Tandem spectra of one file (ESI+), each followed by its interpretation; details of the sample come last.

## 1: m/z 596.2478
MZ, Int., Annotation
462.2660, 999, 
337.2515, 522, 
463.2705, 322, 
338.2550, 144, 
126.0204, 136, C2H8NO3S+
319.2431, 128, 
227.1414, 115, C16H19O+
209.1327, 110, 
208.0628, 105, C7H14NO4S+
464.2665, 82, 
213.1642, 75, 
480.2769, 67, 
227.1761, 66, C17H23+
320.2445, 52, 
241.1950, 38, 
225.1630, 36, 
159.1138, 32, 
185.1288, 32, 
199.1484, 32, 
Assignment: Tentatively 3-Sulfocholyltaurine, CC(CCC(=O)NCCS(=O)(=O)O)C1CCC2C3C(O)CC4CC(OS(=O)(=O)O)CCC4(C)C3CC(O)C12C or a related isomer (C26H45NO10S2, [M+H]+). Class: Steroids and steroid derivatives. Confidence 0.52. Elutes at 3.9 min.
Structure candidates for C26H45NO10S2 [M+H]+, most likely first: 0.40 3-Sulfocholyltaurine, CC(CCC(=O)NCCS(=O)(=O)O)C1CCC2C3C(O)CC4CC(OS(=O)(=O)O)CCC4(C)C3CC(O)C12C; 0.13 CC(CCC(=O)NCCS(=O)(=O)O)C1CCC2C3C(OS(=O)(=O)O)CC4CC(O)CCC4(C)C3CC(O)C12C; 0.06 CC(CCC(=O)NCCS(=O)(=O)O)C1CCC2C3C(OS(=O)(=O)O)C(O)C4CC(O)CCC4(C)C3CCC12C; 0.41 none of these

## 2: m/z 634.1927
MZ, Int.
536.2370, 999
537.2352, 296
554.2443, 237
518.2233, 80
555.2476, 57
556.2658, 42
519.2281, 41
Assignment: Ion formula probably C34H28N5O8+. This ion alone may not settle the call. Some main peaks are unassigned, so the spectrum may be mixed. Elutes at 3.9 min.

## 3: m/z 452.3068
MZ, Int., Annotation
452.3112, 999, precursor
110.0696, 387, C5H8N3+
156.0766, 293, C6H10N3O2+
406.3051, 260, C23H40N3O3+ (loss of CH2O2)
407.3073, 84, 
112.0875, 77, C5H10N3+
408.3141, 51, 
435.2914, 39, 
119.0826, 33, C4H11N2O2+
145.1037, 32, 
147.1154, 28, C11H15+
157.0830, 27, 
279.0668, 26, 
161.1299, 26, C12H17+
139.0489, 25, C6H7N2O2+
95.0617, 25, C5H7N2+
144.1000, 23, C7H14NO2+
411.8447, 23, 
207.1342, 23, C8H19N2O4+
149.0940, 22, 
83.0615, 22, C4H7N2+
Assignment: Ion formula probably C24H42N3O5+. This scan alone may not settle the call. Confidence 0.65. Elutes at 4.3 min.

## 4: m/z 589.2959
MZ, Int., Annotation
466.2321, 999, 
464.2185, 646, 
465.2237, 477, C28H33O6+
299.1379, 262, C17H19N2O3+
467.2369, 189, 
589.3038, 154, precursor
421.2376, 144, 
348.2058, 130, C22H26N3O+
392.1947, 126, 
406.2095, 104, C24H28N3O3+
346.1929, 94, 
164.9177, 79, 
333.1866, 71, 
300.1411, 59, 
347.1942, 51, 
447.2236, 49, 
527.1926, 45, 
407.2156, 43, 
405.2054, 41, C26H29O4+
349.2083, 40, 
411.2180, 36, 
468.2365, 33, 
448.2243, 33, 
Assignment: C33H41N4O6+; most likely C33H40N4O6 as [M+H]+. No structure assigned. Class: Tetrapyrroles and derivatives. Confidence 0.85. Elutes at 4.6 min.
Structure candidates for C33H40N4O6 [M+H]+, most likely first: 0.13 CC=C1C(=CC2=NC(=Cc3[nH]c(CC4NC(=O)C(CC)=C4C)c(C)c3CCC(=O)O)C(CCC(=O)O)=C2C)NC(=O)C1C (in silico); 0.87 none of these

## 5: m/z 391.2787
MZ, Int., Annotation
355.2621, 999, C24H35O2+ (loss of 2 H2O)
159.1158, 511, C12H15+
147.1158, 294, C11H15+
161.1315, 285, C12H17+
356.2646, 215, 
199.1467, 200, C15H19+
173.1305, 199, C13H17+
135.1159, 196, C10H15+
133.0996, 165, C10H13+
145.1003, 164, C11H13+
213.1626, 161, C16H21+
337.2526, 156, C24H33O+ (loss of 3 H2O)
121.1004, 151, C9H13+
107.0845, 138, C8H11+
175.1467, 133, C13H19+
185.1317, 123, C14H17+
254.2015, 122, 
195.1369, 116, C12H19O2+
177.1265, 112, C12H17O+
149.1317, 110, C11H17+
119.0846, 106, C9H11+
131.0842, 102, C10H11+
319.2408, 90, C24H31+ (loss of H8O4)
105.0685, 89, C8H9+
187.1462, 89, C14H19+
373.2715, 86, C24H37O3+ (loss of H2O)
241.1945, 81, C18H25+
227.1786, 78, C17H23+
109.1008, 75, C8H13+
95.0847, 73, C7H11+
255.2095, 71, C19H27+
157.1009, 68, C12H13+
171.1150, 65, C13H15+
193.1203, 64, C12H17O2+
215.1798, 61, C16H23+
273.1842, 61, C18H25O2+
Assignment: C24H39O4+; most likely C24H38O4 as [M+H]+. No structure assigned. Class: Steroids and steroid derivatives. Confidence 0.81. Elutes at 4.8 min.
Structure candidates, most likely first: 0.16 CC(CCC(=O)O)C1CCC2C3CC(=O)C4CC(O)CCC4(C)C3CCC12C as [M+H]+; 0.06 3beta,7beta-Dihydroxychol-5-en-24-oic Acid, CC(CCC(=O)O)C1CCC2C3C(O)C=C4CC(O)CCC4(C)C3CCC12C as [M+H]+; 0.04 Muricholic acid, CC(CCC(=O)O)C1CCC2C3C(O)C(O)C4CC(O)CCC4(C)C3CCC12C as [M+H-H2O]+; 0.04 12alpha-hydroxy-3-oxo-5beta-cholan-24-oate, CC(CCC(=O)O)C1CCC2C3CCC4CC(=O)CCC4(C)C3CC(O)C12C as [M+H]+; 0.70 none of these

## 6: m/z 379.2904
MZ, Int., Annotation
344.2576, 999, C22H34NO2+ (loss of H2O + NH3)
361.2836, 726, C22H37N2O2+ (loss of H2O)
147.0775, 316, C5H11N2O3+
273.1836, 301, 
245.1883, 271, C17H25O+
203.1034, 234, C13H15O2+
227.1805, 220, 
175.0748, 198, C11H11O2+
255.1733, 184, 
163.0750, 151, C10H11O2+
199.1104, 133, C14H15O+
135.0806, 133, C9H11O+
119.0851, 130, C9H11+
161.0965, 125, C11H13O+
189.0898, 124, C12H13O2+
290.2088, 120, C18H28NO2+ (loss of C4H11NO)
165.0914, 118, C10H13O2+
151.0733, 117, C9H11O2+
149.0587, 114, C9H9O2+
362.2894, 113, 
246.1928, 101, 
157.0987, 92, C12H13+
171.1149, 88, C13H15+
129.0701, 86, C10H9+
218.1130, 82, 
123.1172, 81, C9H15+
175.1095, 81, C12H15O+
133.0988, 80, C10H13+
345.2607, 80, 
72.0812, 78, C4H10N+
194.1162, 78, C11H16NO2+
171.0782, 75, C12H11O+
69.0695, 74, C5H9+
159.0743, 73, C6H11N2O3+
177.1263, 73, C12H17O+
206.1162, 73, C12H16NO2+
Assignment: C22H39N2O3+; most likely C22H38N2O3 as [M+H]+. No structure assigned. Confidence 0.87. Elutes at 4.8 min.

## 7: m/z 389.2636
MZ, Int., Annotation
355.2617, 999, 
159.1153, 709, C12H15+
133.0998, 423, C10H13+
161.1308, 373, C12H17+
135.1154, 334, C10H15+
353.2456, 321, C24H33O2+ (loss of 2 H2O)
105.0699, 298, C8H9+
145.0998, 268, C11H13+
335.2327, 252, C24H31O+ (loss of 3 H2O)
147.1168, 247, C11H15+
199.1471, 231, C15H19+
195.1371, 221, C12H19O2+
337.2523, 191, 
121.1008, 185, C9H13+
185.1310, 181, C14H17+
371.2558, 179, C24H35O3+ (loss of H2O)
373.2713, 179, 
173.1298, 171, C13H17+
143.0837, 169, C11H11+
227.1405, 167, C16H19O+
213.1618, 161, C16H21+
157.0993, 159, C12H13+
95.0858, 142, C7H11+
107.0836, 135, C8H11+
171.1171, 131, C13H15+
229.1568, 129, C16H21O+
175.1462, 117, C13H19+
131.0849, 117, C10H11+
211.1452, 115, C16H19+
356.2650, 112, 
175.1124, 111, C12H15O+
93.0700, 108, C7H9+
207.1359, 108, C13H19O2+
215.1775, 104, C16H23+
177.1255, 101, C12H17O+
149.1306, 99, C11H17+
Assignment: Composition C24H37O4+; not identified further. Class: Steroids and steroid derivatives. Confidence 1.00. Elutes at 4.9 min.

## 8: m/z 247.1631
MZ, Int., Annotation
124.0857, 999, C6H10N3+
148.0856, 312, C8H10N3+ (loss of C4H9N3)
107.0602, 120, C6H7N2+
165.1130, 68, C8H13N4+ (loss of C4H6N2)
83.0598, 42, C4H7N2+
125.0860, 41, 
Assignment: Ion formula probably C12H19N6+. Confidence 0.74. Elutes at 8.2 min.

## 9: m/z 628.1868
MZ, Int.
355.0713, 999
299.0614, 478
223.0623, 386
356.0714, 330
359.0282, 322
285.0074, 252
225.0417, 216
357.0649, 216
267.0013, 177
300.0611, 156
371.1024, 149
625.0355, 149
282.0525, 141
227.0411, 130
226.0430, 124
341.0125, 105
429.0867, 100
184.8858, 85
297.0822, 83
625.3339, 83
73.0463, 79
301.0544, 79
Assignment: Likely siloxane background ion. Confidence 0.95. Elutes at 9.0 min.

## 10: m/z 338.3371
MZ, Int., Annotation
83.0847, 999, C6H11+
135.1158, 963, C10H15+
97.1002, 817, C7H13+
338.3408, 804, precursor
121.0999, 779, C9H13+
149.1311, 663, C11H17+
100.0742, 640, C5H10NO+
95.0841, 599, C7H11+
97.0643, 527, C6H9O+
111.0795, 520, C7H11O+
109.1005, 506, C8H13+
303.3031, 499, C22H39+ (loss of H2O + NH3)
114.0899, 493, C6H12NO+
125.0948, 455, C8H13O+
69.0694, 433, C5H9+
107.0844, 426, C8H11+
139.1106, 401, C9H15O+
93.0691, 399, C7H9+
163.1466, 387, C12H19+
111.1152, 356, C8H15+
321.3149, 356, C22H41O+ (loss of NH3)
142.1212, 353, C8H16NO+
81.0686, 320, C6H9+
128.1061, 317, C7H14NO+
123.1152, 297, C9H15+
86.0591, 255, C4H8NO+
296.3297, 238, C20H42N+ (loss of C2H2O)
167.1413, 191, C11H19O+
156.1380, 189, C9H18NO+
79.0532, 179, C6H7+
85.1000, 163, C6H13+
153.1266, 157, C10H17O+
177.1634, 149, C13H21+
191.1783, 149, 
226.2152, 141, C14H28NO+
170.1520, 127, C10H20NO+
Assignment: Ion formula probably C22H44NO+. Confidence 0.80. Elutes at 9.2 min.

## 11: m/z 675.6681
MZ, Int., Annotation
338.3402, 999, C22H44NO+
303.3043, 254, C22H39+
321.3141, 232, C22H41O+
339.3468, 178, 
149.1322, 94, C11H17+
111.1162, 76, C8H15+
109.1033, 76, 
322.3161, 71, 
304.3083, 69, 
135.1172, 68, C10H15+
163.1487, 67, C12H19+
97.0999, 58, C7H13+
95.0865, 55, C7H11+
100.0751, 52, C5H10NO+
198.1880, 48, 
282.2780, 47, C18H36NO+
184.8843, 44, 
242.8429, 44, 
226.2164, 43, C14H28NO+
121.1016, 41, C9H13+
240.2311, 40, C15H30NO+
69.0695, 38, 
107.0845, 38, 
128.1035, 37, 
170.1519, 37, 
142.1193, 36, 
136.1193, 35, 
340.3277, 35, 
360.3238, 35, 
205.1954, 33, 
158.9611, 31, 
115.0938, 31, 
139.1156, 31, 
335.1436, 31, 
86.0609, 30, 
Assignment: Ion formula probably C44H87N2O2+. This scan alone may not settle the call. Confidence 0.85. Elutes at 9.2 min.

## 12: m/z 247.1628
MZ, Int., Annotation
124.0861, 999, C6H10N3+
148.0861, 225, C8H10N3+ (loss of C4H9N3)
165.1122, 127, C8H13N4+ (loss of C4H6N2)
107.0620, 58, 
125.0880, 49, 
Assignment: Ion formula probably C12H19N6+. Confidence 0.74. Elutes at 9.3 min.

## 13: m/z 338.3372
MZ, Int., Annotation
97.1005, 999, C7H13+
135.1167, 909, C10H15+
338.3394, 826, precursor
83.0844, 812, C6H11+
95.0852, 659, C7H11+
111.0795, 619, C7H11O+
121.0996, 562, C9H13+
109.1003, 561, C8H13+
321.3138, 559, C22H41O+ (loss of NH3)
114.0909, 543, C6H12NO+
107.0845, 536, C8H11+
303.3025, 515, C22H39+ (loss of H2O + NH3)
100.0739, 499, C5H10NO+
149.1304, 498, C11H17+
111.1148, 467, C8H15+
163.1468, 463, C12H19+
93.0695, 425, C7H9+
97.0637, 393, C6H9O+
69.0690, 391, C5H9+
71.0857, 353, C5H11+
86.0598, 339, C4H8NO+
81.0688, 324, C6H9+
142.1211, 322, C8H16NO+
125.0947, 321, C8H13O+
177.1627, 316, C13H21+
296.3287, 291, C20H42N+ (loss of C2H2O)
139.1107, 290, C9H15O+
128.1073, 272, C7H14NO+
191.1791, 220, 
167.1414, 214, C11H19O+
79.0531, 202, C6H7+
85.0991, 201, C6H13+
205.1941, 196, 
123.1148, 181, C9H15+
88.0757, 166, C4H10NO+
102.0897, 162, C5H12NO+
Assignment: C22H44NO+; most likely C22H43NO as [M+H]+. No structure assigned. Class: Fatty Acyls. Confidence 0.96. Elutes at 9.7 min.

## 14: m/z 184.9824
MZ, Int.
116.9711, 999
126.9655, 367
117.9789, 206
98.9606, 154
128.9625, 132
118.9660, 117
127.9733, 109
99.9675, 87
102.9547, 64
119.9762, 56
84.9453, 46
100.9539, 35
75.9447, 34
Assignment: Likely inorganic or metal-containing ion. Confidence 0.80. Elutes at 10.7 min.

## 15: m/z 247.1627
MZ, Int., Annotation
124.0858, 999, C6H10N3+
148.0856, 188, C8H10N3+ (loss of C4H9N3)
107.0594, 128, C6H7N2+
165.1118, 82, C8H13N4+ (loss of C4H6N2)
125.0875, 78, 
135.9681, 56, 
Assignment: Ion formula probably C12H19N6+. Confidence 0.74. Elutes at 10.8 min.

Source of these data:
Source: Mus musculus
Mass spectrometer: maXis
Sample: treatment: control virus (no DREADD) with C21; material: feces; time: before C21; genotype: TH-Cre
Keywords: mouse, enteric nervous system
MassIVE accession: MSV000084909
